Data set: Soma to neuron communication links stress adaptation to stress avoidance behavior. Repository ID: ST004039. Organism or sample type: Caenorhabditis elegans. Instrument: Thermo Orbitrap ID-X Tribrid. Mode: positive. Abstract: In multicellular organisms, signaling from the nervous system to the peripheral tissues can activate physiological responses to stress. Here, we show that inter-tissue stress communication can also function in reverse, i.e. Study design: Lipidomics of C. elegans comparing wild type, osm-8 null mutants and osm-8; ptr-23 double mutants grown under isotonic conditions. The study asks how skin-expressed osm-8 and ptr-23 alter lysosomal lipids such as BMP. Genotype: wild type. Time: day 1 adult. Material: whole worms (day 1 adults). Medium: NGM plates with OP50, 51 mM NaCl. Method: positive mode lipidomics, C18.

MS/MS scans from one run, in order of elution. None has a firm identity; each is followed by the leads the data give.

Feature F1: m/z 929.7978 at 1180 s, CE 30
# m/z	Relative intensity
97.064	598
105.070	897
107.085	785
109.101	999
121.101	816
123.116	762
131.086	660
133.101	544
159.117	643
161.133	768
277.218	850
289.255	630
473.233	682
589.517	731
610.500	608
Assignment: Best ion formula, uncertain: C58H106NO7+. The selected precursor is its M+1 isotope peak. Estimated probability 0.64.

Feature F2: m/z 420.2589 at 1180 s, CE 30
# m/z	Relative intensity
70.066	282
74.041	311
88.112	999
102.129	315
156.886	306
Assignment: Best ion formula, uncertain: C20H38NO8+. A better scan would help confirm this. Estimated probability 0.80.
Peak formulas, by exact mass: 70.066 = C4H8N+; 88.112 = C5H14N+

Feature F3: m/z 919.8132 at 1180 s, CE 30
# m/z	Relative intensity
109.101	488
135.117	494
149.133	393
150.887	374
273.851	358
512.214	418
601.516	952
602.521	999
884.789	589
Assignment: Best ion formula, uncertain: C57H108NO7+. The selected precursor is its M+1 isotope peak.
